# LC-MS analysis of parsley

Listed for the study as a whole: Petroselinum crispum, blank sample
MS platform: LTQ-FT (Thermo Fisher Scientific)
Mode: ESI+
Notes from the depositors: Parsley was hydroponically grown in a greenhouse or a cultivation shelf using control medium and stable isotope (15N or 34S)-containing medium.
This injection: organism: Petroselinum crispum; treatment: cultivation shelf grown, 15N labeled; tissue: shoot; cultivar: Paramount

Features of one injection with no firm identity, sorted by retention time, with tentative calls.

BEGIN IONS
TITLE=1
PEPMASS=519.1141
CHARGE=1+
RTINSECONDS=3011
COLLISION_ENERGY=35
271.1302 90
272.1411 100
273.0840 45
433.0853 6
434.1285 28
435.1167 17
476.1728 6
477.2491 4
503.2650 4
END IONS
Tentative composition C24H23O13+. This scan alone may not settle the call.

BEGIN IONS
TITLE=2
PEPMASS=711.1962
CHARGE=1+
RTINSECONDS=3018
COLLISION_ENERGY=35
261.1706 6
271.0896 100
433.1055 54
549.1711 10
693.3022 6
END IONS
Ranked ion formulas (unconfirmed): C41H31N2O10+ 0.19.

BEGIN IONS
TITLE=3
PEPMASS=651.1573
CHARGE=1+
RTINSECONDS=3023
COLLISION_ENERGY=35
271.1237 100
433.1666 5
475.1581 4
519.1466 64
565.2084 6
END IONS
Ranked ion formulas (unconfirmed): C24H38NaO15P2+ 0.48.

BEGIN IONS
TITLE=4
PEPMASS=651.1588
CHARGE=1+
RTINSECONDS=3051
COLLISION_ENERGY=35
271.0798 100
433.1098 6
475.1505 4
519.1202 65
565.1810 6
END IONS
Ranked ion formulas (unconfirmed): C32H33ClNaO11+ 0.11.

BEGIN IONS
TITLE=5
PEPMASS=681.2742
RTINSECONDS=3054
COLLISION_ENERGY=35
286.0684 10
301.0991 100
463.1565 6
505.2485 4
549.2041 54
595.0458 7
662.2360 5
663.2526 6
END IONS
Ranked ion formulas (unconfirmed): C27H46N4O14P+ 0.12. The spectrum may be mixed.

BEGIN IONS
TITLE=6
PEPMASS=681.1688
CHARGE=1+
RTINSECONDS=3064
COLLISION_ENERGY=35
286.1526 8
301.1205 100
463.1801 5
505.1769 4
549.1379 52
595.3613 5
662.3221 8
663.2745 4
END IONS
Ranked ion formulas (unconfirmed): C34H30N2NaO12+ 0.33.

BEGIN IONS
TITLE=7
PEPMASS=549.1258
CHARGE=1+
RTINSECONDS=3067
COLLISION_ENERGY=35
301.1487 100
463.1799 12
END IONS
Ranked ion formulas (unconfirmed): C20H32NaO12P2+ 0.46.

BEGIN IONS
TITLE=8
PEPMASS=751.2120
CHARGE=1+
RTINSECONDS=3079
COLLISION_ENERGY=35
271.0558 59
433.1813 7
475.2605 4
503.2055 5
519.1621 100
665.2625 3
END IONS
Unknown.

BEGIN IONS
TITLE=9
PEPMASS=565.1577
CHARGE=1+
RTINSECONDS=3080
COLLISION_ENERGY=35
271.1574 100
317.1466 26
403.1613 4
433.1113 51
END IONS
Composition C26H29O14+; not identified further. This scan alone may not settle the call. Some main peaks are unassigned, so the spectrum may be mixed.

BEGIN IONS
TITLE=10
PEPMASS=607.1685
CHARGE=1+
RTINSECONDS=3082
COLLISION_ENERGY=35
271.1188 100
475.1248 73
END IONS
Ranked ion formulas (unconfirmed): C32H28N2NaO9+ 0.24. Precursor loses C5H8O4 to 475.1248.

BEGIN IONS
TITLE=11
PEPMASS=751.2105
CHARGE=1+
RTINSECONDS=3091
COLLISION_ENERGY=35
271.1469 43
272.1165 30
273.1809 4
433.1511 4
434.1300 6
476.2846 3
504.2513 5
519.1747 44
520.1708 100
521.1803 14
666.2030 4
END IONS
Ranked ion formulas (unconfirmed): C35H40KN2O14+ 0.10.

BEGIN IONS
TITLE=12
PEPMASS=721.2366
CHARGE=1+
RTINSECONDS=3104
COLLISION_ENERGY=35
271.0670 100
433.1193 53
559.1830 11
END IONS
Tentative composition C34H41O17+.
Peak formulas, by exact mass: 271.0670 = C8H15O10+ | 433.1193 = C14H25O15+ | 559.1830 = C28H31O12+

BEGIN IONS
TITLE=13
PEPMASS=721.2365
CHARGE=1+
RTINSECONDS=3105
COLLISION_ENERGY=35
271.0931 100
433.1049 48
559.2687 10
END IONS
Tentative composition C34H41O17+. This scan alone may not settle the call. Some main peaks are unassigned, so the spectrum may be mixed.

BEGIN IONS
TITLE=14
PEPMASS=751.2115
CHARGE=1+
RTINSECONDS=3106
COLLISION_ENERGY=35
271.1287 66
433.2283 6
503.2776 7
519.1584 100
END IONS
Ranked ion formulas (unconfirmed): C33H40N2O16P+ 0.08.

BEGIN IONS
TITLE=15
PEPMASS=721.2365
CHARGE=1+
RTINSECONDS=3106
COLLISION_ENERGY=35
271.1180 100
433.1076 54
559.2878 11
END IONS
Tentative composition C34H41O17+. This scan alone may not settle the call.
Peak formulas, by exact mass: 271.1180 = C13H19O6+
